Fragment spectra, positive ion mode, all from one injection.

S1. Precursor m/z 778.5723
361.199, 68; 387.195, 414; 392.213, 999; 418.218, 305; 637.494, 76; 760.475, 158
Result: Tentative composition C45H81NO7P+. tR 21.9 min.
Peaks: 387.195: C26H27O3+ | 637.494: C38H70O5P+

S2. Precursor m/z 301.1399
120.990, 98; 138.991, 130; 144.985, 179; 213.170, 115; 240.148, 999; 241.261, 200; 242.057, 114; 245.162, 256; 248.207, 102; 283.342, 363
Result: Tentative composition C16H22NaO4+. tR 23.0 min.

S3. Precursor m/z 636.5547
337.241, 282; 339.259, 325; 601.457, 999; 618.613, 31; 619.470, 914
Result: Tentative composition C39H74NO5+. This scan alone may not settle the call. Much of the strong signal is not assigned to this ion. tR 22.5 min.

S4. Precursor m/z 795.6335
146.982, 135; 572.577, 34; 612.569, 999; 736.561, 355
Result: Ion C44H89N2NaO6P+, likely [M+Na]+ of C44H89N2O6P; structure open. Class: Sphingolipids. tR 22.7 min.
Peaks: 146.982: C2H5NaO4P+ | 736.561: C41H80NNaO6P+ (loss of C3H9N)

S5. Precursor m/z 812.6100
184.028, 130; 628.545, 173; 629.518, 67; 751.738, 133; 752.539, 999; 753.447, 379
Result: Tentative composition C46H87NO8P+. This scan alone may not settle the call. tR 22.0 min.

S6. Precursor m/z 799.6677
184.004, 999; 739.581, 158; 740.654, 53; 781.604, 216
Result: Ion formula C46H92N2O6P+; adduct and structure open. This scan alone may not settle the call. tR 23.1 min.

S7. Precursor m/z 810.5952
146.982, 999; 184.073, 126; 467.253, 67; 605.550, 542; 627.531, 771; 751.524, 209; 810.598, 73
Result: Ion formula C44H86NNaO8P+; adduct and structure open. This scan alone may not settle the call. tR 22.1 min.
Peaks: 146.982: C2H5NaO4P+ | 467.253: C23H41NaO6P+ | 605.550: C39H73O4+ | 751.524: C41H77NaO8P+ (loss of C3H9N) | 810.598: precursor

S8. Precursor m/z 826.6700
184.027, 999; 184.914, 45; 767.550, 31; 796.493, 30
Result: Tentative composition C48H93NO7P+. This scan alone may not settle the call. tR 23.1 min.
Peaks: 184.027: C8H9O3P+•

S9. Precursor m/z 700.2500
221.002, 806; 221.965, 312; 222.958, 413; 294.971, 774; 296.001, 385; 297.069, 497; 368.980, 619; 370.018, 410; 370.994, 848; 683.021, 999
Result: Reads as siloxane background ion. This scan alone may not settle the call. tR 23.0 min.

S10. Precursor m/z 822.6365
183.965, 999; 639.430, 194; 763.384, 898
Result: Tentative composition C48H89NO7P+. This scan alone may not settle the call. tR 21.7 min.

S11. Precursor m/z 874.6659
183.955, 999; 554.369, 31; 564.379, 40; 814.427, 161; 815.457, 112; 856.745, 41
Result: Ion formula C52H93NO7P+; adduct and structure open. Class: Glycerophospholipids. This scan alone may not settle the call. tR 22.6 min.

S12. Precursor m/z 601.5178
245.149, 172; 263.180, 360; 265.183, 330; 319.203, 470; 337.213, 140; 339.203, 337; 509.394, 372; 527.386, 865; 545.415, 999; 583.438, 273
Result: Tentative composition C39H69O4+. This scan alone may not settle the call. Much of the strong signal is not assigned to this ion. tR 22.4 min.

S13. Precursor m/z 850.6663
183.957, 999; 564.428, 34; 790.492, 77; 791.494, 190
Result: Tentative composition C50H93NO7P+. This scan alone may not settle the call. tR 23.0 min.

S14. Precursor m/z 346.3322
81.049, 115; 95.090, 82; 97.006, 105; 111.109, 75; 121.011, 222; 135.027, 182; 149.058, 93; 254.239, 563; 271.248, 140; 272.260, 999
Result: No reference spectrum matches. No confident formula. tR 22.7 min.

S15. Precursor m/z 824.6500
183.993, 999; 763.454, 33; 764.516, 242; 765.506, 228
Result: Tentative composition C48H91NO7P+. This scan alone may not settle the call. tR 22.9 min.

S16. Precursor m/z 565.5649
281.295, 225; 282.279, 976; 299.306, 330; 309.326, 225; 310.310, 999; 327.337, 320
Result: [M+H]+ of C36H72N2O2; probably N-[2-(hexadecanoylamino)ethyl]octadecanamide, CCCCCCCCCCCCCCCCCC(=O)NCCNC(=O)CCCCCCCCCCCCCCC or a near isomer. Class: Fatty Acyls. tR 22.8 min.
Peaks: 281.295: C18H37N2+ | 282.279: C18H36NO+ | 299.306: C18H39N2O+ | 309.326: C20H41N2+ | 310.310: C20H40NO+ | 327.337: C20H43N2O+
Candidates for C36H72N2O2 [M+H]+, with the chance of each: N-[2-(hexadecanoylamino)ethyl]octadecanamide, CCCCCCCCCCCCCCCCCC(=O)NCCNC(=O)CCCCCCCCCCCCCCC (0.73) | other (0.27)

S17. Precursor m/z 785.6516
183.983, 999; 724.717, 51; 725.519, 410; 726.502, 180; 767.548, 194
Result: Tentative composition C45H90N2O6P+. Much of the strong signal is not assigned to this ion. tR 22.5 min.

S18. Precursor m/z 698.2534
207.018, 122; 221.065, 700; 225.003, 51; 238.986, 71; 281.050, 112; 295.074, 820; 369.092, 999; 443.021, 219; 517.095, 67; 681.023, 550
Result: Reads as siloxane background ion. This scan alone may not settle the call. tR 23.0 min.

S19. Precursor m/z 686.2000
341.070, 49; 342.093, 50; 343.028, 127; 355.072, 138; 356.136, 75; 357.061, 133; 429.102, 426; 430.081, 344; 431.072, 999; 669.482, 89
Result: Reads as siloxane background ion. This scan alone may not settle the call. tR 21.6 min.

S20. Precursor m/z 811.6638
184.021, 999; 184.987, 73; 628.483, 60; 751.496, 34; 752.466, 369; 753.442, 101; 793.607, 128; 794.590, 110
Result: Tentative composition C47H92N2O6P+. This scan alone may not settle the call. Much of the strong signal is not assigned to this ion. tR 22.1 min.

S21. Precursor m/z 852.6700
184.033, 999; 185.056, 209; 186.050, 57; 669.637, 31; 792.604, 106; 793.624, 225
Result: Tentative composition C50H93NO7P+. What was isolated is the M+2 isotope of that ion. tR 22.9 min.

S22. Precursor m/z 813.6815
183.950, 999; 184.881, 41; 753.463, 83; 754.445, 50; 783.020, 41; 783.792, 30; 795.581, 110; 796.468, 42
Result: Tentative composition C47H94N2O6P+. This scan alone may not settle the call. Much of the strong signal is not assigned to this ion. tR 22.7 min.

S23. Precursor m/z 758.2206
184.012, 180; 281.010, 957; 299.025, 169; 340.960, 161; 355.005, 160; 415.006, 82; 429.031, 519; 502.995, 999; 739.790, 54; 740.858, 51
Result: Reads as siloxane background ion. This scan alone may not settle the call. tR 22.7 min.

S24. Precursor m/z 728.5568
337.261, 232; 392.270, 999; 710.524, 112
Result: Tentative composition C41H79NO7P+. tR 22.0 min.
Peaks: 337.261: C20H35NO3+• | 710.524: C41H75O7P+•

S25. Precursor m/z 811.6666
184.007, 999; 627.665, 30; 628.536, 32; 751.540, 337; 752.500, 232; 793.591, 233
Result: Likely the lipid SM 42:3;O2 (C47H91N2O6P, [M+H]+). This scan alone may not settle the call. tR 22.5 min.

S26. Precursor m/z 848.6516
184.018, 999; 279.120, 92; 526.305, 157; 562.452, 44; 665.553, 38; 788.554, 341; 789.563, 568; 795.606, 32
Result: Tentative composition C50H91NO7P+. This scan alone may not settle the call. Much of the strong signal is not assigned to this ion. tR 22.7 min.

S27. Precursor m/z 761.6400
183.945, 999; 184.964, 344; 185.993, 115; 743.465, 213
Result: Tentative composition C43H88N2O6P+. What was isolated is the M+2 isotope of that ion. tR 22.2 min.

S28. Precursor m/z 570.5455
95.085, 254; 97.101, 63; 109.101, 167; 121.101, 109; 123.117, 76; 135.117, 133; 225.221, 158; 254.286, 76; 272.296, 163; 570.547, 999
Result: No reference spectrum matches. No confident formula. By mass alone: 135.117 C10H15+, 123.117 C9H15+, 121.101 C9H13+, 109.101 C8H13+, 97.101 C7H13+, 95.085 C7H11+. tR 22.7 min.

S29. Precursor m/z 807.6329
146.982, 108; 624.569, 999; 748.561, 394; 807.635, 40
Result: A weak lead: SM 40:2;O2, C45H89N2O6P, [M+Na]+. tR 22.4 min.
Peaks: 146.982: C2H5NaO4P+ | 748.561: C42H80NNaO6P+ (loss of C3H9N) | 807.635: precursor

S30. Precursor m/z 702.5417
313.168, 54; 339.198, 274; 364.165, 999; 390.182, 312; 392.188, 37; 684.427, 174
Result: Ion formula C39H77NO7P+; adduct and structure open. This scan alone may not settle the call. tR 21.7 min.

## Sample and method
Organism or sample type: Homo sapiens
Mass spectrometer: LTQ Velos ETD
Material: blood plasma
Method: LC-MS/MS lipidomics, positive mode
Clinical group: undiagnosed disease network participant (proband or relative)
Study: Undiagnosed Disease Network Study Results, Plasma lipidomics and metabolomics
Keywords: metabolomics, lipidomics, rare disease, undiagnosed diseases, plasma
